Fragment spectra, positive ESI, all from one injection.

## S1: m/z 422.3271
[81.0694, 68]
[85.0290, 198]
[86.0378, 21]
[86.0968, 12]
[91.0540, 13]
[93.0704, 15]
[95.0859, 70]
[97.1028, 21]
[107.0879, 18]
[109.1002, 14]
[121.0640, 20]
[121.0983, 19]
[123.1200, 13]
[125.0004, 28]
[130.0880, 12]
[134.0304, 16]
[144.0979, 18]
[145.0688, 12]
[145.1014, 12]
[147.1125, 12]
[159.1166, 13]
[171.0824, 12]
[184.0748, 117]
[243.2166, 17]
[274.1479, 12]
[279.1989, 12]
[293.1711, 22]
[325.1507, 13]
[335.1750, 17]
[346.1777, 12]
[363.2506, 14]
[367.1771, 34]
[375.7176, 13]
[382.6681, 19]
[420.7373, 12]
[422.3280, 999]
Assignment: By mass alone: 145.1014 C11H13+, 95.0859 C7H11+, 93.0704 C7H9+, 91.0540 C7H7+, 86.0968 C5H12N+, 85.0290 C4H5O2+. Tentative formulas, best first: C25H44NO4+ (score 0.16, explains 33%). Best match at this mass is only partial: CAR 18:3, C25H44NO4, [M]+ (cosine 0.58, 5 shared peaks). Observed at 496 s.

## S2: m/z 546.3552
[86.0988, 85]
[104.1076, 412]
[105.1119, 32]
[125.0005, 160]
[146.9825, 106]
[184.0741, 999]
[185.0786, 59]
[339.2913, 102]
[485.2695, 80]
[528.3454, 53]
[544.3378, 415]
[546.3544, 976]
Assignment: By mass alone: 104.1076 C5H14NO+. Tentative formulas, best first: C26H54NNaO7P+ (score 0.35, explains 80%). Observed at 508 s.

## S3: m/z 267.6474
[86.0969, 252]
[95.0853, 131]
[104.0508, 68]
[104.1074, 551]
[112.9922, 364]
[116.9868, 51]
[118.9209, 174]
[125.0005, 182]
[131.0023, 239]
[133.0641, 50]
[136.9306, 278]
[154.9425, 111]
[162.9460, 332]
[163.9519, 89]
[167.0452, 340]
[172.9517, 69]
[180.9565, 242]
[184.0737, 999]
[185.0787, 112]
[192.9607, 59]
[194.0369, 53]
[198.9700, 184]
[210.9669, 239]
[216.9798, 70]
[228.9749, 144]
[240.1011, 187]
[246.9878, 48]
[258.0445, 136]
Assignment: Not annotated. Observed at 504 s.

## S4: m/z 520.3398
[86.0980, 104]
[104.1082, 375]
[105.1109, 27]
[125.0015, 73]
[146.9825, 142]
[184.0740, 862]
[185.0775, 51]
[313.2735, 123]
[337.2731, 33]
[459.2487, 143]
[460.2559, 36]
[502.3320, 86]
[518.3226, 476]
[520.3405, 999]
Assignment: Tentatively the lipid LPC 18:2 (C26H50NO7P, [M+H]+). This scan alone may not settle the call. Observed at 495 s.
Peaks:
- 104.1082 = C5H14NO+
- 125.0015 = C2H6O4P+
- 184.0740 = C5H15NO4P+
- 502.3320 = C26H49NO6P+ (H2O lost)
- 520.3405 = precursor

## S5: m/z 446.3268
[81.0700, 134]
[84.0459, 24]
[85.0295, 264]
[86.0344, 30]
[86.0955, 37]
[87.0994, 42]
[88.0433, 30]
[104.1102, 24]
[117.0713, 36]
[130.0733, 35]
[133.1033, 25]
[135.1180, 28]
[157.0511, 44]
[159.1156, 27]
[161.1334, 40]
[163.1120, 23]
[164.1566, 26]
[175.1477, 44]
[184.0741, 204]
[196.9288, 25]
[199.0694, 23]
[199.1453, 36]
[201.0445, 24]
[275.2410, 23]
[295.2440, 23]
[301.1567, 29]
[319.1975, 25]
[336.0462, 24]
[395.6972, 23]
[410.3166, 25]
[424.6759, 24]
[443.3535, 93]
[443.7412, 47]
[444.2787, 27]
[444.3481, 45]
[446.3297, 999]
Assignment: By mass alone: 161.1334 C12H17+, 135.1180 C10H15+, 117.0713 C9H9+, 85.0295 C4H5O2+, 81.0700 C6H9+. Observed at 496 s.

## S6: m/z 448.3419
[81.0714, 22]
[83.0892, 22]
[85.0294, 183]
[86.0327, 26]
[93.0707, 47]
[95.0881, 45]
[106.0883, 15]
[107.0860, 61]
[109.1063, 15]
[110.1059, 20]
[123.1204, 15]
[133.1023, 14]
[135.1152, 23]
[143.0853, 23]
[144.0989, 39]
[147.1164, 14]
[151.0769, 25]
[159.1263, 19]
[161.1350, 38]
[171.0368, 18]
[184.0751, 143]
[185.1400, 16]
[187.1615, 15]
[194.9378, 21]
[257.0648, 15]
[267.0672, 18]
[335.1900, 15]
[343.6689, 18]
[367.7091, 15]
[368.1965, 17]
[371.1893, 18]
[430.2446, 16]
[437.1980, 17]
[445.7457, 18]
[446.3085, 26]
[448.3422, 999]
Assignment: By mass alone: 151.0769 C9H11O2+, 133.1023 C10H13+, 107.0860 C8H11+, 93.0707 C7H9+, 85.0294 C4H5O2+. Observed at 520 s.

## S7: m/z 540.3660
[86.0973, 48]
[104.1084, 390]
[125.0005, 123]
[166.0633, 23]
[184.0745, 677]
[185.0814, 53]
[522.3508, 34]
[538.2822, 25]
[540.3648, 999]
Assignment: Tentative formulas, best first: C26H55NO8P+ (score 0.70, explains 72%). If right, neutral C26H54NO8P, [M+H]+. Assuming C26H55NO8P+: fragment formulas: 185.0814 C9H13O4+, 184.0745 C5H15NO4P+, 125.0005 C2H6O4P+, 104.1084 C5H14NO+, 86.0973 C5H12N+. Observed at 512 s.

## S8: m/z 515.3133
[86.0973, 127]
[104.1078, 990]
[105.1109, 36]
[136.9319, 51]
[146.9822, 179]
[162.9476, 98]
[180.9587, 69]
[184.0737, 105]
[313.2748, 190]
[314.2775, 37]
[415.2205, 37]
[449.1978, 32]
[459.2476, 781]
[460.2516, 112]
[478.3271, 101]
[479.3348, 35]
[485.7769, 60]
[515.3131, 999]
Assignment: By mass alone: 104.1078 C5H14NO+, 86.0973 C5H12N+. Observed at 504 s.

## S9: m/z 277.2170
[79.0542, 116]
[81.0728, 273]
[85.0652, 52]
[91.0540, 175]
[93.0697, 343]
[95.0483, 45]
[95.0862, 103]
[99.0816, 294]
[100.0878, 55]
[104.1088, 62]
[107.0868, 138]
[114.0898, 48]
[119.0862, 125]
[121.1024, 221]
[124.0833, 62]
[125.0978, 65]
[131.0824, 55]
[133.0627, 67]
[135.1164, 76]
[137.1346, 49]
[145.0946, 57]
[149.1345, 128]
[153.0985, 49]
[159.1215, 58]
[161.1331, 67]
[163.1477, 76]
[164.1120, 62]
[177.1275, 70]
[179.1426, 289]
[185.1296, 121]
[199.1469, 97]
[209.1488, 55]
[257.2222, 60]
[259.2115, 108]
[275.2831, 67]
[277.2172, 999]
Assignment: Composition C18H29O2+; not identified further. Observed at 518 s.

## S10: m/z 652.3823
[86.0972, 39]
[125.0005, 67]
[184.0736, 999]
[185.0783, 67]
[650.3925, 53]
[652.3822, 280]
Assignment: Tentative composition C31H59NO11P+. Observed at 517 s.
Peaks:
- 125.0005 = C2H6O4P+
- 184.0736 = C5H15NO4P+
- 652.3822 = precursor

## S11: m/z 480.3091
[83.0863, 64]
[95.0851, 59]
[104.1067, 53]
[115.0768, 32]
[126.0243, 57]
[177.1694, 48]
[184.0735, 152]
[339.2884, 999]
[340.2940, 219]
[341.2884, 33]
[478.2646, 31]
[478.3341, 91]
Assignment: Composition C23H47NO7P+; not identified further. Observed at 506 s.

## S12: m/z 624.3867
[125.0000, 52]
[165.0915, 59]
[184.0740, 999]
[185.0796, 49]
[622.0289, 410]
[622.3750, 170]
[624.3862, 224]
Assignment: Tentatively the lipid PC 22:1;O2 (C30H58NO10P, [M+H]+). Observed at 507 s.
Peaks:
- 125.0000 = C2H6O4P+
- 165.0915 = C10H13O2+
- 184.0740 = C5H15NO4P+
- 624.3862 = precursor

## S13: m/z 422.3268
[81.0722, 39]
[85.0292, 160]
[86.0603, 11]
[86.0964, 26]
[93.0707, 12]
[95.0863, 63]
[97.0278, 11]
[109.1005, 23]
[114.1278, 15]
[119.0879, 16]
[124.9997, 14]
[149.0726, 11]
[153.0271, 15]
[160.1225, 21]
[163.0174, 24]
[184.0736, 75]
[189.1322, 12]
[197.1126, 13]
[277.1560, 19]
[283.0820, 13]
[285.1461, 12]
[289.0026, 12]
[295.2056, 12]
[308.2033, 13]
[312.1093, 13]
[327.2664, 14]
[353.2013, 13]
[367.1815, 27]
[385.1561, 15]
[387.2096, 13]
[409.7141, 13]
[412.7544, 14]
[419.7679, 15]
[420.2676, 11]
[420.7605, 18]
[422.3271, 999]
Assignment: By mass alone: 114.1278 C7H16N+, 95.0863 C7H11+, 93.0707 C7H9+, 86.0964 C5H12N+, 86.0603 C4H8NO+, 85.0292 C4H5O2+. Observed at 494 s.

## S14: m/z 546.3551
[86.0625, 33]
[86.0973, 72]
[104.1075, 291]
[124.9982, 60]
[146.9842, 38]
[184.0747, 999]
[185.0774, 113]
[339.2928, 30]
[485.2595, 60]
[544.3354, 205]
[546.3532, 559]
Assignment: By mass alone: 104.1075 C5H14NO+, 86.0973 C5H12N+. Observed at 510 s.

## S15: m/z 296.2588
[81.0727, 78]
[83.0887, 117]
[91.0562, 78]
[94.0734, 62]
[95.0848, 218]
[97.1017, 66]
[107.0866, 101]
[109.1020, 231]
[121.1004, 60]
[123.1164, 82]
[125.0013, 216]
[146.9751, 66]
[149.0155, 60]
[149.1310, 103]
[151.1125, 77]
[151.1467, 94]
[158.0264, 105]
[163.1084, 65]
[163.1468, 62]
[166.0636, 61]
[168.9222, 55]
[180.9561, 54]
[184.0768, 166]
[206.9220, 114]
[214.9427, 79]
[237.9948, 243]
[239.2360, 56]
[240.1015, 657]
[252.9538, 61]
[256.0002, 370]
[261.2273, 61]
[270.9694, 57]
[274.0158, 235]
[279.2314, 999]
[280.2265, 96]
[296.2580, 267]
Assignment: Tentative composition C18H34NO2+. Much of the strong signal is not assigned to this ion. Observed at 493 s.

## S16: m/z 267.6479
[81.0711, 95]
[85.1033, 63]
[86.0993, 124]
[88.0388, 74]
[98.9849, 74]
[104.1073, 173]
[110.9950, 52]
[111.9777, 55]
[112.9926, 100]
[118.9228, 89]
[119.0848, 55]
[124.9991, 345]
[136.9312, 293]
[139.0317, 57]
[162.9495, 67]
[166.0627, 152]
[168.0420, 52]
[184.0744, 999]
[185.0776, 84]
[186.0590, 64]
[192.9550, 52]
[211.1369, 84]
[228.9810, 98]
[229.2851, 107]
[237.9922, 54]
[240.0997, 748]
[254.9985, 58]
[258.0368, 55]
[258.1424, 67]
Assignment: Not annotated. Observed at 495 s.

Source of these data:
Organism: Mus musculus
Acquired on: maXis 4G
Preparation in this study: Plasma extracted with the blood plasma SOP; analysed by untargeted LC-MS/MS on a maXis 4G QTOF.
Group: germ-free mouse
Dataset: Nobel twin study blood plasma
Tags: blood, serum, twins, NAFLD, Cirrhosis
